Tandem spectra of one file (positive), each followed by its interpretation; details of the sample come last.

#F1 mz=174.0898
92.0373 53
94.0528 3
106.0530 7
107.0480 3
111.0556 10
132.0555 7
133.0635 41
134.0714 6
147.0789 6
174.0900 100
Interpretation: Precursor loses HCN to 147.0789. Small ions: 134.0714 C7H8N3+, 132.0555 C7H6N3+. No formula scored well. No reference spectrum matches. RT 671 s.

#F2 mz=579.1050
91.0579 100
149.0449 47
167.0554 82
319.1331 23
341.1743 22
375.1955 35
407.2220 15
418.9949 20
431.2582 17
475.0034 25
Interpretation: Reads as siloxane background ion. This scan alone may not settle the call. RT 675 s.

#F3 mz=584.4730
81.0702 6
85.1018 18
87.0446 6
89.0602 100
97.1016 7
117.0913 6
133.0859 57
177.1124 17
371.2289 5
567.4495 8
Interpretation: [M+NH4]+ of C30H62O9; a weak lead is CCCCCCCCCCCCCCOCCOCCOCCOCCOCCOCCOCCOCCO or something close to it. Class: Organooxygen compounds. RT 676 s.
Ranked candidates for C30H62O9 [M+NH4]+: CCCCCCCCCCCCCCOCCOCCOCCOCCOCCOCCOCCOCCO: 0.64 | none of these: 0.36

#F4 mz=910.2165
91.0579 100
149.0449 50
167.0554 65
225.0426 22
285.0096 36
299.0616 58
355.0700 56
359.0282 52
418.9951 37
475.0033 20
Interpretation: Reads as siloxane background ion. RT 676 s.

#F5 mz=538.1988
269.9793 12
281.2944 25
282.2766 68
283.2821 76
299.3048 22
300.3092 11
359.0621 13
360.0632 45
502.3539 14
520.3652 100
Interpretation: No formula scored well. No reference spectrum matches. RT 658 s.

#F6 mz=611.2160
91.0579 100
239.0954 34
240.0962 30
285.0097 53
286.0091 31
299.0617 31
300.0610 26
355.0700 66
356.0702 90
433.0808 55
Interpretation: Reads as siloxane background ion. RT 670 s.

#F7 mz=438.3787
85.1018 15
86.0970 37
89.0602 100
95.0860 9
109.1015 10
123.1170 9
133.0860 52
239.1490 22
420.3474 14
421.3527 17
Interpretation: Precursor loses NH3 to 421.3527. Tentative composition C23H52NO6+. Class: Organooxygen compounds. RT 664 s.

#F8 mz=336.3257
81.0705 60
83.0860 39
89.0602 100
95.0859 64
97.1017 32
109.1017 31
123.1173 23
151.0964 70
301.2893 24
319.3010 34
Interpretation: Precursor loses NH3 to 319.3010, H2O + NH3 to 301.2893. Tentative composition C22H42NO+. RT 656 s.

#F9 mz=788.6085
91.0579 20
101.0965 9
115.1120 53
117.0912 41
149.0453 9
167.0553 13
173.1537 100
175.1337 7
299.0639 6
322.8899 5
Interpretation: Tentative composition C40H86NO13+. RT 673 s.

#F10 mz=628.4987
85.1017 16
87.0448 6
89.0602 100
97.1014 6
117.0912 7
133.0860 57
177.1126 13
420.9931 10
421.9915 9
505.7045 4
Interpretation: [M+NH4]+ of C32H66O10; a weak lead is CCCCCCCCCCCCCCOCCOCCOCCOCCOCCOCCOCCOCCOCCO or something close to it. RT 675 s.
Ranked candidates for C32H66O10 [M+NH4]+: CCCCCCCCCCCCCCOCCOCCOCCOCCOCCOCCOCCOCCOCCO: 0.63 | none of these: 0.37

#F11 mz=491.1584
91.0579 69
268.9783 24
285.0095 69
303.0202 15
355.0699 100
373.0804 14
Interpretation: Reads as siloxane background ion. RT 654 s.

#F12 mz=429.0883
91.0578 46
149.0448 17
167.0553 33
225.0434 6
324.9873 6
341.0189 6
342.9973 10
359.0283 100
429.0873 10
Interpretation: Reads as siloxane background ion. RT 668 s.

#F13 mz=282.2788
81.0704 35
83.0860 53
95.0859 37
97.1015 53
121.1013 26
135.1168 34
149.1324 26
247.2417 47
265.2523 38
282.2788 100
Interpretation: Precursor loses NH3 to 265.2523, H2O + NH3 to 247.2417. A weak lead: FA 18:1 amide, C18H35NO, [M+H]+. RT 671 s.

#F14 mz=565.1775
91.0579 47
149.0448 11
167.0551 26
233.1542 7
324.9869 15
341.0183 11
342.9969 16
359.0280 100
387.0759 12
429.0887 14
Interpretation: Reads as siloxane background ion. RT 670 s.

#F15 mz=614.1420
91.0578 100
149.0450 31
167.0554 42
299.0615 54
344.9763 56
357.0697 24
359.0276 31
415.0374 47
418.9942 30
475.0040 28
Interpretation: Reads as siloxane background ion. RT 675 s.

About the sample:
Source given for the study: environmental samples
MS platform: Q Exactive
Method: C18 reverse phase, Q Exactive
Depth (m): 10
Extract: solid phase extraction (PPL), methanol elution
Material: seawater dissolved organic matter
Setting: reef
Study: DOM samples from Aruba 2019
MassIVE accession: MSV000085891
